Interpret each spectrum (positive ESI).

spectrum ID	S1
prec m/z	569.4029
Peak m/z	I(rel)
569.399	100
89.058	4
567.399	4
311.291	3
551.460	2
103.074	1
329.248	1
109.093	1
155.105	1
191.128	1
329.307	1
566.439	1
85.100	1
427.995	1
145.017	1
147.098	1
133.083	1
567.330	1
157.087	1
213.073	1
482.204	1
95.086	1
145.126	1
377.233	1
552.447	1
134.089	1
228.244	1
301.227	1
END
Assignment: Tentative composition C30H58NaO8+. A better scan would help confirm this. tR 452 s.

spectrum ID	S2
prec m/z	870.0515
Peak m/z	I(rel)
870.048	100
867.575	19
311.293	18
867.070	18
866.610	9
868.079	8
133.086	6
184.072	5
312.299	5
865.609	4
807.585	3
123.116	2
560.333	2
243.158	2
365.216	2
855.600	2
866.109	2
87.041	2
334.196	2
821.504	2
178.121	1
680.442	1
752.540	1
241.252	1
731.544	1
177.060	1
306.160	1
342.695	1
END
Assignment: By mass alone: 133.086 C6H13O3+, 123.116 C9H15+. Often a marker: 133.086 (polyethylene glycol unit); isomers are possible. tR 449 s.

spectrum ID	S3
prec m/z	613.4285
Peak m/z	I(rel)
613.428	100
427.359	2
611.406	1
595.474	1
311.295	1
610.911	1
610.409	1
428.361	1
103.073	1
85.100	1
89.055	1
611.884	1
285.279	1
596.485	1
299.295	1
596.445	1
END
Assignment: Composition C32H62NaO9+; not identified further. A better scan would help confirm this. tR 450 s.

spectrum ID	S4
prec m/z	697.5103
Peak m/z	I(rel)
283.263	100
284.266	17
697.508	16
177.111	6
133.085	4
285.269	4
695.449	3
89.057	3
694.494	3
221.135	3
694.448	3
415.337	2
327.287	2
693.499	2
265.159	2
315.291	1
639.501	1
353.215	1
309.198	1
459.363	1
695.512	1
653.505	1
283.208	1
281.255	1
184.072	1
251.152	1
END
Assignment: Tentative composition C36H73O12+. Another ion of the same compound would help confirm this. Confidence 0.80. tR 440 s.
Peak formulas, by exact mass: m/z 133.085 C6H13O3+ | m/z 177.111 C8H17O4+ | m/z 283.263 C18H35O2+ | m/z 697.508 precursor

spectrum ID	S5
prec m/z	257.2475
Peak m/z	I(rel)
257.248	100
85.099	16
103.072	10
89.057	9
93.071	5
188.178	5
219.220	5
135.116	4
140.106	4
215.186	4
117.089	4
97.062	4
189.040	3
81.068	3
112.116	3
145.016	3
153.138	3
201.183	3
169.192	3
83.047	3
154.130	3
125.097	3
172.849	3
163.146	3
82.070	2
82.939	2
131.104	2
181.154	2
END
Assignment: No confident match or formula. tR 447 s.

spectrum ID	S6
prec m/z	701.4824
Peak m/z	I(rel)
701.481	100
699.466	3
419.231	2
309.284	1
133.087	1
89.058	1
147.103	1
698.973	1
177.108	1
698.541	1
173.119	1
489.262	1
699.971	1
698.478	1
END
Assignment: Tentative composition C36H70NaO11+. A better scan would help confirm this. tR 448 s.

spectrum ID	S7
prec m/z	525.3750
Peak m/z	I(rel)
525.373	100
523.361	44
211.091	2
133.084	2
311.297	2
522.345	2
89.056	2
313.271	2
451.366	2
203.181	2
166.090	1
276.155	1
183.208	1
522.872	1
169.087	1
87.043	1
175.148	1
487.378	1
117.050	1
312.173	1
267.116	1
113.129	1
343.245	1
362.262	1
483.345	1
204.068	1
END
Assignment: Tentative composition C28H54NaO7+. A better scan would help confirm this. tR 453 s.

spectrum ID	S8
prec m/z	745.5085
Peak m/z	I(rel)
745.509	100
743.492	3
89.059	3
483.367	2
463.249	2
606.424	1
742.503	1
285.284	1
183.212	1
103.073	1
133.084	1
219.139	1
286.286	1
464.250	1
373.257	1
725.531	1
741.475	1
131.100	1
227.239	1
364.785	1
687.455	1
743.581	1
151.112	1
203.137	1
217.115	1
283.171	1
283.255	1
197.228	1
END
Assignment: Tentative composition C40H73O12+. tR 447 s.

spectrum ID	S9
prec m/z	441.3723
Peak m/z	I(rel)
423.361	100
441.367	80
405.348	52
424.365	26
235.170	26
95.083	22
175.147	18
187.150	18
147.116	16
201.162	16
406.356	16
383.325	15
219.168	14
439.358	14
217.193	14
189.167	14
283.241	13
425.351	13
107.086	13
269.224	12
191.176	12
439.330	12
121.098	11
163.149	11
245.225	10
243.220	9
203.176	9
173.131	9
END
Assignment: Ranked ion formulas (unconfirmed): C30H49O2+ (54% of fragment height). If C30H49O2+: fragment formulas: 423.361 C30H47O+, 405.348 C30H45+, 283.241 C21H31+, 269.224 C20H29+, 245.225 C18H29+, 217.193 C16H25+, 201.162 C15H21+, 175.147 C13H19+, 173.131 C13H17+, 147.116 C11H15+, 107.086 C8H11+. Mass differences fit H2O to 423.361. tR 445 s.

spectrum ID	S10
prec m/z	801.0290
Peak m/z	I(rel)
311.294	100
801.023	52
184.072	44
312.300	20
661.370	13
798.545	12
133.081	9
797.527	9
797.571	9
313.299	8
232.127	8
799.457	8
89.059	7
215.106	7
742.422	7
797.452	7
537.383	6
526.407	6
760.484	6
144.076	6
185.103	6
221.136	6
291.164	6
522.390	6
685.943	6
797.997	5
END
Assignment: By mass alone: 144.076 C5H10N3O2+, 89.059 C4H9O2+. tR 453 s.

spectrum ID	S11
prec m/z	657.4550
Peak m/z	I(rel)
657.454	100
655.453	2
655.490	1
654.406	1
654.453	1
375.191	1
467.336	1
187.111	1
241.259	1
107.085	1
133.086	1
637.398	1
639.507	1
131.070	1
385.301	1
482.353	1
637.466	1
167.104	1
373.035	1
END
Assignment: Composition C34H66NaO10+; not identified further. A better scan would help confirm this. tR 448 s.

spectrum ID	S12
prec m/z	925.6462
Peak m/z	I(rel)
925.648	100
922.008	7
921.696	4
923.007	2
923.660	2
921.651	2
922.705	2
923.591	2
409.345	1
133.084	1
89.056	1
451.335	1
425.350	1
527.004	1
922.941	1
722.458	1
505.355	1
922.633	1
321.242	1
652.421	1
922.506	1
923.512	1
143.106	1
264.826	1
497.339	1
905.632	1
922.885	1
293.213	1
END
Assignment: By mass alone: 143.106 C8H15O2+. tR 454 s.

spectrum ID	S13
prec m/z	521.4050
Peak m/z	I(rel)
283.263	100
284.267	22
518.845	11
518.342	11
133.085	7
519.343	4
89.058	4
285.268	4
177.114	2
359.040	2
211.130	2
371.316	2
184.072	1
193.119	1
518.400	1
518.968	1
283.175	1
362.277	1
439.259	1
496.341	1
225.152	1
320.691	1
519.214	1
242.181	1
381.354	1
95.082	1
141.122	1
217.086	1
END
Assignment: Tentatively CCCCCCCCCCCCCCCC(=O)OCCOCCOCCOCCOCCOCCO or a related isomer (C28H56O8, [M+H]+). Likely class: Fatty Acyls. Confidence 0.66. tR 446 s.
Peak formulas, by exact mass: m/z 283.263 C18H35O2+
Chance of each structure for C28H56O8 [M+H]+: CCCCCCCCCCCCCCCC(=O)OCCOCCOCCOCCOCCOCCO, p=0.66 | something else, p=0.34

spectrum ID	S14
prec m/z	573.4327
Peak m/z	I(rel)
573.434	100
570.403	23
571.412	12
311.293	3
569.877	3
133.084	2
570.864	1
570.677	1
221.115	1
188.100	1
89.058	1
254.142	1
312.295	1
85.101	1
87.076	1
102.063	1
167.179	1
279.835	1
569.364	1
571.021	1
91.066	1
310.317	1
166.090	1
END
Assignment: Tentative composition C32H61O8+. A better scan would help confirm this. tR 451 s.

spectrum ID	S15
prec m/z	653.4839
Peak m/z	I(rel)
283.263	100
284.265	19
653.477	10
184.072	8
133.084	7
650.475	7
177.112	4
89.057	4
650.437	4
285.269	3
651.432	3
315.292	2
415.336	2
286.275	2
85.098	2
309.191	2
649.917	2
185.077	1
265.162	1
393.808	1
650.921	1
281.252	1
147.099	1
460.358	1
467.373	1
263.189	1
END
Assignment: Tentative composition C34H69O11+. A better scan would help confirm this. Confidence 0.78. tR 441 s.
Peak formulas, by exact mass: m/z 133.084 C6H13O3+ | m/z 177.112 C8H17O4+ | m/z 283.263 C18H35O2+ | m/z 653.477 precursor
Chance of each structure for C34H68O11 [M+H]+: CCCCCCCCCCCCCCCC(=O)OCCOCCOCCOCCOCCOCCOCCOCCOCCO, p=0.10 | something else, p=0.90

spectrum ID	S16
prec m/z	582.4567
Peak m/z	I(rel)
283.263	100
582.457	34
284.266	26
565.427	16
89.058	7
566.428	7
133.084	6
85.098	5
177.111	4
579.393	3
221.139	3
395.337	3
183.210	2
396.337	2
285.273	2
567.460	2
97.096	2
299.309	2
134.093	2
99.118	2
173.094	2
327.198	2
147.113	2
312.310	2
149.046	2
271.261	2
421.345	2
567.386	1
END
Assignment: Tentative composition C30H64NO9+. Another ion of the same compound would help confirm this. Confidence 0.62. tR 444 s.
Peak formulas, by exact mass: m/z 89.058 C4H9O2+ | m/z 177.111 C8H17O4+ | m/z 283.263 C18H35O2+ | m/z 565.427 C30H61O9+ (NH3 lost) | m/z 582.457 precursor

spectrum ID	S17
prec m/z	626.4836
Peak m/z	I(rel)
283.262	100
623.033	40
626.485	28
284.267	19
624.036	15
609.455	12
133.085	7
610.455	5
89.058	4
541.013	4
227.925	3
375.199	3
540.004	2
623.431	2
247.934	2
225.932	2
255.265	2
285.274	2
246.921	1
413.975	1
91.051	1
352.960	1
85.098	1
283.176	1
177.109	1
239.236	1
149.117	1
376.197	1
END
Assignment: Tentative composition C32H68NO10+. Another ion of the same compound would help confirm this. Confidence 0.79. tR 442 s.
Peak formulas, by exact mass: m/z 133.085 C6H13O3+ | m/z 283.262 C18H35O2+ | m/z 609.455 C32H65O10+ (NH3 lost) | m/z 626.485 precursor

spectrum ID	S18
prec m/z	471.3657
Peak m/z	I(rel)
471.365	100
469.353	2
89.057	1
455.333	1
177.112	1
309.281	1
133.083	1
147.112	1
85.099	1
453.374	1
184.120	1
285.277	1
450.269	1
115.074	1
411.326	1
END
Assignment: Tentative composition C27H51O6+. A better scan would help confirm this. tR 440 s.

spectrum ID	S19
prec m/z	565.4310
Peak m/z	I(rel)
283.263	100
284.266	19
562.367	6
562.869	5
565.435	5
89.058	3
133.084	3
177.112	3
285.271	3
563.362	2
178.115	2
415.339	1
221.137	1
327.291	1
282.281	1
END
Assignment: Tentatively CCCCCCCCCCCCCCCC(=O)OCCOCCOCCOCCOCCOCCOCCO or a related isomer (C30H60O9, [M+H]+). Confidence 0.55. tR 444 s.
Peak formulas, by exact mass: m/z 283.263 C18H35O2+ | m/z 565.435 precursor
Chance of each structure for C30H60O9 [M+H]+: CCCCCCCCCCCCCCCC(=O)OCCOCCOCCOCCOCCOCCOCCO, p=0.55 | CCCCCCCCC(CCCCCC)C(=O)OCCOCCOCCOCCOCCOCCOCCO (in silico), p=0.03 | something else, p=0.42
